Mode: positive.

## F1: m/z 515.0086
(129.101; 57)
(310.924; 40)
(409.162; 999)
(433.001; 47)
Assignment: Likely inorganic or metal-containing ion. A better scan would help confirm this. Estimated probability 0.78. RT = 0.5 min

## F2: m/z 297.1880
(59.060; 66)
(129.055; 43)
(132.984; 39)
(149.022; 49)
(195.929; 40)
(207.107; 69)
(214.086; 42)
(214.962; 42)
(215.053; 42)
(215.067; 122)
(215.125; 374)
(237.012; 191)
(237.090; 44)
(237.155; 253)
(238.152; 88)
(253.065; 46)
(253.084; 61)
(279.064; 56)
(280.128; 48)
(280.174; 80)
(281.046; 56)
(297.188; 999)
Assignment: Small ions: 59.060 C2H7N2+. Formula: undetermined. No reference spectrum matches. RT = 0.4 min

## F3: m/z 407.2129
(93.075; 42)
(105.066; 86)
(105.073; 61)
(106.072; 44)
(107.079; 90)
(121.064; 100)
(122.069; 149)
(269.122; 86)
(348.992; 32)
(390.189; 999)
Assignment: Small ions: 105.066 C3H9N2O2+. Formula candidates: C16H31N4O8+ 0.19. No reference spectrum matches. RT = 0.5 min

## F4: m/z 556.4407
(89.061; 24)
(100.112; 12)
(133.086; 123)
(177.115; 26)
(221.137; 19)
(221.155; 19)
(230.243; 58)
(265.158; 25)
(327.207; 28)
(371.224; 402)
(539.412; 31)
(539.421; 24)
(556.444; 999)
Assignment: Composition C28H62NO9+; not identified further. A better scan would help confirm this. RT = 1.0 min

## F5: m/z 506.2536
(105.071; 171) C8H9+
(119.047; 41)
(249.110; 140)
(369.173; 122) C25H23NO2+•
(383.146; 55)
(489.227; 999) C30H33O6+ (NH3 lost)
(506.260; 219) C30H36NO6+ precursor
Assignment: Best ion formula, uncertain: C30H36NO6+. Estimated probability 0.57. RT = 1.4 min

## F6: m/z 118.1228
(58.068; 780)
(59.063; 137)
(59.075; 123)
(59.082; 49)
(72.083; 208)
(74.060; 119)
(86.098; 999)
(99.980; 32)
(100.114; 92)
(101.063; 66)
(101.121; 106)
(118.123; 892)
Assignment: Best ion formula, uncertain: C6H16NO+. Another ion of the same compound would help confirm this. RT = 1.2 min

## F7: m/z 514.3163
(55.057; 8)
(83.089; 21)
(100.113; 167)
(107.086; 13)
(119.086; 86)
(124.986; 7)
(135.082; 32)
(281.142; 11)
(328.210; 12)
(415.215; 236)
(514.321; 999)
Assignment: Small ions: 119.086 C9H11+, 107.086 C8H11+. Formula: undetermined. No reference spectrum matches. RT = 0.8 min

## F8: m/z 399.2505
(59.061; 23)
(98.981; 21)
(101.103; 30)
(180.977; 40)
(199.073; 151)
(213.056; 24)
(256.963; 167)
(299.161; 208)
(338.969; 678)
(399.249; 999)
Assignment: Best ion formula, uncertain: C18H40O7P+. RT = 0.9 min

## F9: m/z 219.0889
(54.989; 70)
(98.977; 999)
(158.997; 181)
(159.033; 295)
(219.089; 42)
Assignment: Likely metal adduct ion. Estimated probability 0.71. RT = 1.2 min

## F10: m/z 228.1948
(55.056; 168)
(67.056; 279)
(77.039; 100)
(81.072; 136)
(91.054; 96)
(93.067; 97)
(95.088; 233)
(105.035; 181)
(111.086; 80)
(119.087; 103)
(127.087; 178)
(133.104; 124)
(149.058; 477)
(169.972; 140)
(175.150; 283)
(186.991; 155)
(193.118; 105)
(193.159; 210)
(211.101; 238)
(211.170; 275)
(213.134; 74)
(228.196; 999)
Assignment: Mass differences fit NH3 to 211.170, H2O + NH3 to 193.159. Formula: undetermined. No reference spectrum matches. RT = 0.9 min

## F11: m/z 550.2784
(119.086; 449) C9H11+
(129.055; 43) C6H9O3+
(265.108; 60) C14H17O5+
(293.159; 36)
(399.182; 94) C23H27O6+
(533.132; 85)
(533.253; 999) C32H37O7+ (NH3 lost)
(550.280; 506) C32H40NO7+ precursor
Assignment: Best ion formula, uncertain: C32H40NO7+. Estimated probability 0.58. RT = 1.3 min

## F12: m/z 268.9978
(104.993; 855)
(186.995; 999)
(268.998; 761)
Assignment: Reads as salt cluster ion (C6H9O6Na4+). Estimated probability 0.97. RT = 0.4 min

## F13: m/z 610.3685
(86.099; 10)
(184.074; 310) C5H15NO4P+
(281.044; 12)
(281.052; 12)
(355.071; 69)
(610.374; 999) C29H57NO10P+ precursor
Assignment: C29H57NO10P+; most likely C29H56NO10P as [M+H]+. No structure assigned. Class: Glycerophospholipids. Estimated probability 0.89. RT = 1.2 min

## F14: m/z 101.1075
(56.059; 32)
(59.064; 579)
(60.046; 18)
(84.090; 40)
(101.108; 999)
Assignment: Best ion formula, uncertain: C5H13N2+. Possibly formed in the source. RT = 1.2 min

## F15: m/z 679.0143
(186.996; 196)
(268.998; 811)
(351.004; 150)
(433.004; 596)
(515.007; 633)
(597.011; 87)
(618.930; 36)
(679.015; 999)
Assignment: Reads as salt cluster ion (C16H24O16Na9+). Estimated probability 0.87. RT = 0.4 min

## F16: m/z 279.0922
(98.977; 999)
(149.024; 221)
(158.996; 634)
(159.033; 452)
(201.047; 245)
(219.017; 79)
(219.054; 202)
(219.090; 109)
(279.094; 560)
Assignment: Likely metal adduct ion. Estimated probability 0.56. RT = 1.3 min

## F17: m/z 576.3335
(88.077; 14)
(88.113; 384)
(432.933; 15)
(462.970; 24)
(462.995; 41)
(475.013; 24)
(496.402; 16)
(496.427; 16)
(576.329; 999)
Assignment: Small ions: 88.113 C5H14N+. Formula candidates: C35H46NO6+ 0.10. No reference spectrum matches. RT = 1.5 min

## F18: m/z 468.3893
(89.061; 60)
(133.086; 94)
(177.115; 59)
(184.075; 33)
(239.150; 46) C10H23O6+
(283.176; 494) C12H27O7+
(373.962; 17)
(408.212; 27)
(433.334; 46)
(451.200; 89)
(451.361; 181)
(451.382; 33)
(468.391; 999) C24H54NO7+ precursor
Assignment: Best ion formula, uncertain: C24H54NO7+. The call may need more than this one scan. Estimated probability 0.68. RT = 1.0 min

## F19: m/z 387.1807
(105.071; 816) C8H9+
(119.049; 25)
(121.065; 127) C8H9O+
(147.065; 27)
(267.126; 65)
(281.105; 40)
(369.170; 28)
(387.181; 999) C22H27O6+ precursor
Assignment: C22H27O6+; most likely C22H26O6 as [M+H]+. No structure assigned. A better scan would help confirm this. Estimated probability 0.73. RT = 0.6 min.
Possible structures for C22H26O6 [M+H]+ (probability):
- Cc1ccc(C2OC3COC(c4ccc(C)cc4)OC3C(C(O)CO)O2)cc1 (0.37)
- Cc1ccc(C2OCC(C(O)C(O)C3COC(c4ccc(C)cc4)O3)O2)cc1 (0.03)
- not listed (0.60)

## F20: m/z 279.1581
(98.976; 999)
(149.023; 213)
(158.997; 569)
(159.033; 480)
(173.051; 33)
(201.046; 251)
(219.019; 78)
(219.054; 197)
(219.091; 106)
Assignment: Reads as calcium adduct ion (CaC10H27N2O4+). Estimated probability 0.73. RT = 1.6 min

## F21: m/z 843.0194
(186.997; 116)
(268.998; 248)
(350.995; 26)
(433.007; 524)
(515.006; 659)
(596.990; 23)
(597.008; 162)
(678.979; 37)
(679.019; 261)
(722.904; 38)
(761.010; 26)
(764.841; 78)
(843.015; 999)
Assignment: Reads as salt cluster ion (C20H30O20Na11+). Estimated probability 0.83. RT = 0.4 min

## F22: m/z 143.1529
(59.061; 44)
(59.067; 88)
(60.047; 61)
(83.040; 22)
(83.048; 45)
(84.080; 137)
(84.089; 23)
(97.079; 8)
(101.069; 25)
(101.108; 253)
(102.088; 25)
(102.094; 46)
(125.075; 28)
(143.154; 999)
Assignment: Mass differences fit C3H9N to 84.080. Small ions: 101.108 C5H13N2+, 84.080 C5H10N+. Formula: undetermined. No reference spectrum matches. RT = 1.3 min

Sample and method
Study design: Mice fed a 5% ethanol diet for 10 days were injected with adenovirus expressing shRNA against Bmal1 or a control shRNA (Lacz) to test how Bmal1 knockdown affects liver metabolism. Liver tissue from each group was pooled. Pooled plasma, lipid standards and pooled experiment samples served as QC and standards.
Run details: material: lipid standards; method: positive mode; run type: standard
Data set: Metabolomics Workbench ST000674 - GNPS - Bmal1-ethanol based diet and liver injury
Keywords: Metabolomics Workbench, ST000674, MS analysis
Accession: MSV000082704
